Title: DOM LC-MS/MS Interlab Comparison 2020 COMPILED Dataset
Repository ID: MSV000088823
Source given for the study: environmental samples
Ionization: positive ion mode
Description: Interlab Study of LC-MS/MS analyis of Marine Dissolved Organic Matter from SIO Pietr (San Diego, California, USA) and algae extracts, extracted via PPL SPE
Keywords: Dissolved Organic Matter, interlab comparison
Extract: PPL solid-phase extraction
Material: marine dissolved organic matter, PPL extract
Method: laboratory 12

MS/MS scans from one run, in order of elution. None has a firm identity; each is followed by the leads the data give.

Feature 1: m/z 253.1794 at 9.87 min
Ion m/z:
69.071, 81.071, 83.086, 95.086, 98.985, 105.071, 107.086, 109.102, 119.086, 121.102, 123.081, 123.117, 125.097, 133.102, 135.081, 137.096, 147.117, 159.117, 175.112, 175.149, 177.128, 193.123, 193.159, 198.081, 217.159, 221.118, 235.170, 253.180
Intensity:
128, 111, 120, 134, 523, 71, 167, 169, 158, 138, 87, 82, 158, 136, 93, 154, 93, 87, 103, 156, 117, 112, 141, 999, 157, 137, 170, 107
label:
C5H9+, C6H9+, C6H11+, C7H11+, -, C8H9+, C8H11+, C8H13+, C9H11+, -, -, C9H15+, C8H13O+, -, -, C9H13O+, C11H15+, C12H15+ loss of C3H10O3, C12H15O+ loss of C3H10O2, C13H19+ loss of C2H6O3, C12H17O+ loss of C3H8O2, C12H17O2+ loss of C3H8O, C13H21O+ loss of C2H4O2, -, C15H21O+ loss of 2 H2O, -, C15H23O2+ loss of H2O, precursor
Ion C15H25O3+, likely [M+H]+ of C15H24O3; structure open. Confidence 0.87.

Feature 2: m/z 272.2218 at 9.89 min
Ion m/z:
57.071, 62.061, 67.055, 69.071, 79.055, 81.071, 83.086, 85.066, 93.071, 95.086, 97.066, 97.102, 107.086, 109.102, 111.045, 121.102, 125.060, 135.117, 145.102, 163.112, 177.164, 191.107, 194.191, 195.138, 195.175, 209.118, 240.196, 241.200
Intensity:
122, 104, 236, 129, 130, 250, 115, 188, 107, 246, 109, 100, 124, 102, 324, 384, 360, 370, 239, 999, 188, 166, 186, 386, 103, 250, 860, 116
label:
C4H9+, C2H8NO+, C5H7+, C5H9+, C6H7+, C6H9+, C6H11+, C5H9O+, C7H9+, C7H11+, C6H9O+, C7H13+, C8H11+, C8H13+, C6H7O2+, -, C7H9O2+, C10H15+, -, -, C13H21+ loss of C2H9NO3, -, C13H24N+ loss of C2H6O3, C12H19O2+ loss of C3H11NO, C13H23O+ loss of C2H7NO2, -, C14H26NO2+ loss of CH4O, -
Composition C15H30NO3+; not identified further. Confidence 1.00.

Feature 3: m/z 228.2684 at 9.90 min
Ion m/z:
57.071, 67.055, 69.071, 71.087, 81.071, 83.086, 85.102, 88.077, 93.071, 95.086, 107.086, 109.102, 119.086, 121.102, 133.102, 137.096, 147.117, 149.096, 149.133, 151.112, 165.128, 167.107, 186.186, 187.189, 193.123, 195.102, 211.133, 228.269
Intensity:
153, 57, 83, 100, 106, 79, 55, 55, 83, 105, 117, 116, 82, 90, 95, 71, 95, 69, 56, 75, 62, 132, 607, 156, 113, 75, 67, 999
Best ion formula, uncertain: C15H34N+.

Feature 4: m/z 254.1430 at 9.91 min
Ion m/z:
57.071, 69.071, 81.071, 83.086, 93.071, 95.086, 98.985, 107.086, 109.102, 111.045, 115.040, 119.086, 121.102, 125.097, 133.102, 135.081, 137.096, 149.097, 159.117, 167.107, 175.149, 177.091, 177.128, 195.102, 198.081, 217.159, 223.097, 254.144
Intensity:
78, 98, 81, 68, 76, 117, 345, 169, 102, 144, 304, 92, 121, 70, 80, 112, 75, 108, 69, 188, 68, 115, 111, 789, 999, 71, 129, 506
Best ion formula, uncertain: C11H20N5S+. This scan alone may not settle the call. Some main peaks are unassigned, so the spectrum may be mixed.

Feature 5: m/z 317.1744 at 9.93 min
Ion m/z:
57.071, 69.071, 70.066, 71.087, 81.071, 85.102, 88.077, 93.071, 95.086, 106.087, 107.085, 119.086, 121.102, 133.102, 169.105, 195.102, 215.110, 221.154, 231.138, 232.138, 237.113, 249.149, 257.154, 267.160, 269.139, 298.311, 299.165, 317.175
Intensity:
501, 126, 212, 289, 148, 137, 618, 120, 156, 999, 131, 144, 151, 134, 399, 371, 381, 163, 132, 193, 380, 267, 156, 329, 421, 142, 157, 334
Mass differences fit H2O to 299.165, C2H4O2 to 257.154. By mass alone: 119.086 C9H11+, 106.087 C4H12NO2+, 95.086 C7H11+, 93.071 C7H9+, 88.077 C4H10NO+, 85.102 C6H13+, 81.071 C6H9+, 71.087 C5H11+. No confident formula. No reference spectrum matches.

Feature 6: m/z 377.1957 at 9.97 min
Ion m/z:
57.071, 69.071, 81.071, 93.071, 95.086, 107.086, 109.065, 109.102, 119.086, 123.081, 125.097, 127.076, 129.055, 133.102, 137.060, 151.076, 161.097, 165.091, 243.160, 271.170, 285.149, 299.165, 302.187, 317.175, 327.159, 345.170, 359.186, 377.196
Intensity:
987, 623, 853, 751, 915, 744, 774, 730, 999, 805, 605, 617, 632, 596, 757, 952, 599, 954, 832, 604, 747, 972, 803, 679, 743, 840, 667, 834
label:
C4H9+, C5H9+, C6H9+, C7H9+, C7H11+, C8H11+, C7H9O+, C8H13+, C9H11+, -, C8H13O+, C7H11O2+, C6H9O3+, -, C8H9O2+, C9H11O2+, C11H13O+, C10H13O2+, C13H23O4+, C18H23O2+, C18H21O3+ loss of C3H8O3, C19H23O3+ loss of C2H6O3, -, C19H25O4+ loss of C2H4O2, -, C20H25O5+ loss of CH4O, C21H27O5+ loss of H2O, precursor
Ion C21H29O6+, likely [M+H]+ of C21H28O6; structure open. Confidence 0.86.

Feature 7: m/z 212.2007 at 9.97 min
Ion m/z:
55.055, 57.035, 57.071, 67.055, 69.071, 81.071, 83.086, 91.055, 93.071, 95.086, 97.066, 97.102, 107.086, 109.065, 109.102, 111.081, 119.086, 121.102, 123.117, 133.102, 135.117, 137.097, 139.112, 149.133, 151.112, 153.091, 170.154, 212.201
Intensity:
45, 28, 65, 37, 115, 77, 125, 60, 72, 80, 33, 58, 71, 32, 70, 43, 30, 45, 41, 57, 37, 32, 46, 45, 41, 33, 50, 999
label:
C4H7+, C3H5O+, C4H9+, C5H7+, C5H9+, C6H9+, C6H11+, C7H7+, C7H9+, C7H11+, C6H9O+, C7H13+, C8H11+, C7H9O+, C8H13+, C7H11O+, -, -, C9H15+ loss of C4H11NO, -, C10H15+ loss of C3H11NO, -, C9H15O+ loss of C4H11N, C11H17+ loss of C2H9NO, -, -, C10H20NO+ loss of C3H6, precursor
Ion C13H26NO+, likely [M+H]+ of C13H25NO; structure open. Confidence 0.78.

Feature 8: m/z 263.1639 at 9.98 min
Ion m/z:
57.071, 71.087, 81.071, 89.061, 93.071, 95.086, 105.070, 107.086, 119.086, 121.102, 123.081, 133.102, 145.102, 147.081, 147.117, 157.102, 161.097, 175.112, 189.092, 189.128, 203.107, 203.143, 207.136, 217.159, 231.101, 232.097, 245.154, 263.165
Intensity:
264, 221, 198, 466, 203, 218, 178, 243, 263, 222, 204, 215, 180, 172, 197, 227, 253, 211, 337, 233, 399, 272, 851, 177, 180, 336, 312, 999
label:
C4H9+, C5H11+, C6H9+, -, C7H9+, C7H11+, C8H9+, C8H11+, C9H11+, -, -, -, -, C10H11O+, C11H15+, C12H13+, C11H13O+, C12H15O+ loss of C4H8O2, C12H13O2+ loss of C4H10O, C13H17O+ loss of C3H6O2, C13H15O2+ loss of C3H8O, C14H19O+ loss of C2H4O2, -, C15H21O+ loss of CH2O2, -, -, C16H21O2+ loss of H2O, precursor
Ion C16H23O3+, likely [M+H]+ of C16H22O3; structure open. Confidence 0.84.

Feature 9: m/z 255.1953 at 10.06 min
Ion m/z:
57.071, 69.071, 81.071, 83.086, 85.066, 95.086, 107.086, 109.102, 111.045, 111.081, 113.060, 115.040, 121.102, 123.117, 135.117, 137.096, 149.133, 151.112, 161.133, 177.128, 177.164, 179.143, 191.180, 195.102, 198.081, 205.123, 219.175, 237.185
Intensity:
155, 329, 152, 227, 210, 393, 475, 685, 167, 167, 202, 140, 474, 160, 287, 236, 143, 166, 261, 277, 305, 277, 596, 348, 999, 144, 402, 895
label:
C4H9+, C5H9+, C6H9+, C6H11+, C5H9O+, C7H11+, C8H11+, C8H13+, C6H7O2+, C7H11O+, C6H9O2+, C5H7O3+, -, C9H15+, C10H15+, C9H13O+, C11H17+, C10H15O+, C12H17+ loss of C3H10O3, C12H17O+ loss of C3H10O2, C13H21+ loss of C2H6O3, C12H19O+ loss of C3H8O2, C14H23+ loss of CH2O2 + H2O, -, -, -, C15H23O+ loss of 2 H2O, C15H25O2+ loss of H2O
Ion C15H27O3+, likely [M+H]+ of C15H26O3; structure open. Confidence 0.96.

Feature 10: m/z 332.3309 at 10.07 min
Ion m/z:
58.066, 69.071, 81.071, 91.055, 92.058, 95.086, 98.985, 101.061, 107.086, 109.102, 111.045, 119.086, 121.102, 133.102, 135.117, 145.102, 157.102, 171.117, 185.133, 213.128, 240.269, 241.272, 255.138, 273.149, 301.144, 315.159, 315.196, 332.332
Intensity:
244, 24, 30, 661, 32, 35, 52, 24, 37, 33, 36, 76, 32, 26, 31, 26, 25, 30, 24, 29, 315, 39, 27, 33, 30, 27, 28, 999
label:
C3H8N+, -, C6H9+, C7H7+, -, C7H11+, -, -, C8H11+, C8H13+, -, C9H11+, -, -, C10H15+, -, -, -, -, -, C16H34N+ loss of C7H8, -, -, -, -, -, -, precursor
[M]+ of C23H42N; probably Benzyl-dimethyl-tetradecylammonium, CCCCCCCCCCCCCC[N+](C)(C)Cc1ccccc1 or a near isomer. Likely class: Benzene and substituted derivatives. Confidence 0.89.
Structure candidates for C23H42N [M]+, most likely first: Benzyl-dimethyl-tetradecylammonium, CCCCCCCCCCCCCC[N+](C)(C)Cc1ccccc1 (89%); not listed (11%)

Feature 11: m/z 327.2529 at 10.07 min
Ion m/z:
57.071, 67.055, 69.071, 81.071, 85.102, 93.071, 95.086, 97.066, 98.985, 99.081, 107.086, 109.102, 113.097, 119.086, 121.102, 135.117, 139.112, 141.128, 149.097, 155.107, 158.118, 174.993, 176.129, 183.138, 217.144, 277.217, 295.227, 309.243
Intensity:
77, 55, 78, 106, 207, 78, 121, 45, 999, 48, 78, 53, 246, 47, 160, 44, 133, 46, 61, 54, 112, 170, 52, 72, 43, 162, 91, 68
Ion C19H35O4+, likely [M+H]+ of C19H34O4; structure open. Some main peaks are unassigned, so the spectrum may be mixed.

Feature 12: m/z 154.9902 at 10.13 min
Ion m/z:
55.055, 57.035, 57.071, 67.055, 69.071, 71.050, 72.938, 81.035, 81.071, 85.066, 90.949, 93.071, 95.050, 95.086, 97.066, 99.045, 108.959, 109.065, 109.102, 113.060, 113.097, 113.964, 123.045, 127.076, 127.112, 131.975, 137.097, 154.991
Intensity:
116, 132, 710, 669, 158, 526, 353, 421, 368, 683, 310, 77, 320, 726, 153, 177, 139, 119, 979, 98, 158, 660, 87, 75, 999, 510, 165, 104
No confident formula. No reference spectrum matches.

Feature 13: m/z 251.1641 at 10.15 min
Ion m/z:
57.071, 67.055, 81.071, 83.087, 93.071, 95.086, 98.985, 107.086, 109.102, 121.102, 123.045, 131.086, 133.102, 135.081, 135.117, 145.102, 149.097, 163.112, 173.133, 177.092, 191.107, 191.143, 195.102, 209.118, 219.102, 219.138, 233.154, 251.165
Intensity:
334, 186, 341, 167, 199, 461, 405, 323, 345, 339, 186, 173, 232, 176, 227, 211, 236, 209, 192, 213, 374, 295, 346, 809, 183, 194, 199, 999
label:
C4H9+, C5H7+, C6H9+, C6H11+, C7H9+, C7H11+, -, C8H11+, C8H13+, -, C7H7O2+, C10H11+, -, -, C10H15+, -, C10H13O+, C11H15O+ loss of C4H8O2, C13H17+ loss of C2H6O3, C11H13O2+ loss of C4H10O, C12H15O2+ loss of C3H8O, C13H19O+ loss of C2H4O2, C11H15O3+ loss of C4H8, C12H17O3+ loss of C3H6, -, C14H19O2+ loss of CH4O, C15H21O2+ loss of H2O, precursor
Ion C15H23O3+, likely [M+H]+ of C15H22O3; structure open. Confidence 0.73.

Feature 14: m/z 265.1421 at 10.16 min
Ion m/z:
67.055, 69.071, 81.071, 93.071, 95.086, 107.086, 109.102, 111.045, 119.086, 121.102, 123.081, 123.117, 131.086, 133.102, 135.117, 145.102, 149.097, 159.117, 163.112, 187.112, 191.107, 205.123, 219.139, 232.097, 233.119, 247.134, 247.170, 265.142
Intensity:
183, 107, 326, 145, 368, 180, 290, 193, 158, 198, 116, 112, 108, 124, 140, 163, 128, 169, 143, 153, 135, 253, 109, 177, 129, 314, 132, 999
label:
C5H7+, C5H9+, C6H9+, C7H9+, C7H11+, C8H11+, C8H13+, C6H7O2+, C9H11+, -, -, C9H15+, C10H11+, -, C10H15+, -, C10H13O+, C12H15+, C11H15O+, C13H15O+ loss of H7NaO3, C12H15O2+ loss of CH7NaO2, C13H17O2+ loss of H5NaO2, -, -, -, -, -, precursor
Best ion formula, uncertain: C13H22NaO4+. Another ion of the same compound would help confirm this. Confidence 0.71.

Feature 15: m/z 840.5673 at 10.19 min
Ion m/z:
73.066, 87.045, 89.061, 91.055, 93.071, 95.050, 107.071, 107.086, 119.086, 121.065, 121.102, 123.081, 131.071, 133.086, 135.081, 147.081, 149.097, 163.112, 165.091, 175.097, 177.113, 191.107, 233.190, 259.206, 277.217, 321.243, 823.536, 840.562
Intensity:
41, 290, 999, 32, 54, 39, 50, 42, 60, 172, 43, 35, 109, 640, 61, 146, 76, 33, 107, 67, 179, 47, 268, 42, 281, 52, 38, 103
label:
C4H9O+, C4H7O2+, C4H9O2+, -, C7H9+, -, C4H11O3+, C8H11+, C9H11+, C8H9O+, -, -, C6H11O3+, -, -, C10H11O+, C10H13O+, -, C10H13O2+, C8H15O4+, C8H17O4+, C12H15O2+, C16H25O+, C18H27O+, C18H29O2+, C20H33O3+, -, precursor
Ion C42H82NO15+, likely [M+NH4]+ of C42H78O15; structure open. Confidence 0.73.
Structure candidates for C42H78O15 [M+NH4]+, most likely first: Triton X-100.14, CC(C)(C)CC(C)(C)c1ccc(OCCOCCOCCOCCOCCOCCOCCOCCOCCOCCOCCOCCOCCOCCO)cc1 (30%); CCCCCCCCc1ccc(OCCOCCOCCOCCOCCOCCOCCOCCOCCOCCOCCOCCOCCOCCO)cc1 (15%); not listed (55%)

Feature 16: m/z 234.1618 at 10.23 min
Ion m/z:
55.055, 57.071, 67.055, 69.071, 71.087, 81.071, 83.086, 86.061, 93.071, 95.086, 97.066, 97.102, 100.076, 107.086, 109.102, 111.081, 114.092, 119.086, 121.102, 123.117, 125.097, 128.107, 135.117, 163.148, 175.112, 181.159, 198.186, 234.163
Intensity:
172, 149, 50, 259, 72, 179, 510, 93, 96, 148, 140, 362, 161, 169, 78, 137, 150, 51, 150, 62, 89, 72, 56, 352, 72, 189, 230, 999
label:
C4H7+, C4H9+, C5H7+, C5H9+, C5H11+, C6H9+, C6H11+, C4H8NO+, C7H9+, C7H11+, C6H9O+, C7H13+, C5H10NO+, C8H11+, C8H13+, C7H11O+, C6H12NO+, -, -, C9H15+, C8H13O+, C7H14NO+, -, -, -, -, C12H24NO+ loss of HCl, precursor
Best ion formula, uncertain: C12H25ClNO+. Confidence 0.54.
Structure candidates for C12H24ClNO [M+H]+, most likely first: 12-chlorododecanamide, NC(=O)CCCCCCCCCCCCl (37%); not listed (63%)

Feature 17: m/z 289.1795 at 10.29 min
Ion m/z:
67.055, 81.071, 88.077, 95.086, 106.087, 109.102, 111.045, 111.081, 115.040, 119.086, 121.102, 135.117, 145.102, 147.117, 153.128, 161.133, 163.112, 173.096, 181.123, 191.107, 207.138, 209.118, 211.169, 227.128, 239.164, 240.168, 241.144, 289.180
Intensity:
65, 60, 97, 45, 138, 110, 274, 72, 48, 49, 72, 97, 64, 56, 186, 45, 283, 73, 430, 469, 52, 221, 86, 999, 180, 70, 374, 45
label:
C5H7+, C6H9+, -, C7H11+, -, C8H13+, C6H7O2+, C7H11O+, C5H7O3+, C9H11+, -, C10H15+, -, C11H15+, C10H17O+, C12H17+, C11H15O+, C12H13O+, C11H17O2+, C12H15O2+ loss of C6H10O, C13H19O2+ loss of C5H6O, C12H17O3+ loss of C6H8, -, -, C14H23O3+ loss of C4H2, -, -, precursor
Composition C18H25O3+; not identified further. Confidence 0.97.

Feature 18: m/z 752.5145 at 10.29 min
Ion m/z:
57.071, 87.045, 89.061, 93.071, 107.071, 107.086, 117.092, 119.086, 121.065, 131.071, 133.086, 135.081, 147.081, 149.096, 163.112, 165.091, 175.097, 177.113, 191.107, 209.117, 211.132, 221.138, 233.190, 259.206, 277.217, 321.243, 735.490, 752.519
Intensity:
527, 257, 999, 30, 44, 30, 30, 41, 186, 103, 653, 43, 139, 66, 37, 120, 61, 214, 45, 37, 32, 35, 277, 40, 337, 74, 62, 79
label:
C4H9+ (*C(C)(C)C), C4H7O2+, C4H9O2+ (*CCOCCO), -, C4H11O3+ (*OCCOCCO), -, -, C9H11+, C8H9O+, C6H11O3+, -, -, C10H11O+, C10H13O+, -, C10H13O2+, C8H15O4+, C8H17O4+ (*CCOCCOCCOCCO), C12H15O2+, -, -, -, C16H25O+ (*CCOc1ccc(C(C)(C)CC(C)(C)C)cc1), -, C18H29O2+ (*CCOCCOc1ccc(C(C)(C)CC(C)(C)C)cc1), C20H33O3+ (*CCOCCOCCOc1ccc(C(C)(C)CC(C)(C)C)cc1), C38H71O13+ loss of NH3, precursor
[M+NH4]+ of C38H70O13, probably CC(C)(C)CC(C)(C)c1ccc(OCCOCCOCCOCCOCCOCCOCCOCCOCCOCCOCCOCCO)cc1. Likely class: Benzene and substituted derivatives. Confidence 0.74.
Structure candidates for C38H70O13 [M+NH4]+, most likely first: CC(C)(C)CC(C)(C)c1ccc(OCCOCCOCCOCCOCCOCCOCCOCCOCCOCCOCCOCCO)cc1 (74%); CCCCCCCCc1ccc(OCCOCCOCCOCCOCCOCCOCCOCCOCCOCCOCCOCCO)cc1 (4%); not listed (22%)

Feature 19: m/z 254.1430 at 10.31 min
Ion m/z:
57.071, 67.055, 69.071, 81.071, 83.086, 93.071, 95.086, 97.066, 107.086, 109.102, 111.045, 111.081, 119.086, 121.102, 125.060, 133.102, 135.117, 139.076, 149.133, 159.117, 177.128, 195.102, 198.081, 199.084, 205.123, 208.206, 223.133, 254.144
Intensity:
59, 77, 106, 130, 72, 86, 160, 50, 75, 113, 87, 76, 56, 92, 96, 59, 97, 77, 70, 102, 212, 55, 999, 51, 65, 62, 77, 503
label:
C4H9+ (*C(C)(C)C), C5H7+, C5H9+, C6H9+, C6H11+, C7H9+, C7H11+, -, C8H11+, C8H13+, -, -, -, -, -, -, -, -, -, -, C10H15N3+•, -, C7H12N5S+ (*Nc1nc(NC2CC2)nc(SC)n1), -, -, -, -, precursor
C11H19N5S, seen as [M+H]+; assigned to Irgarol, CSc1nc(NC2CC2)nc(NC(C)(C)C)n1. This scan alone may not settle the call. Confidence 0.93.
Structure candidates for C11H19N5S [M+H]+, most likely first: Irgarol, CSc1nc(NC2CC2)nc(NC(C)(C)C)n1 (93%); not listed (7%)
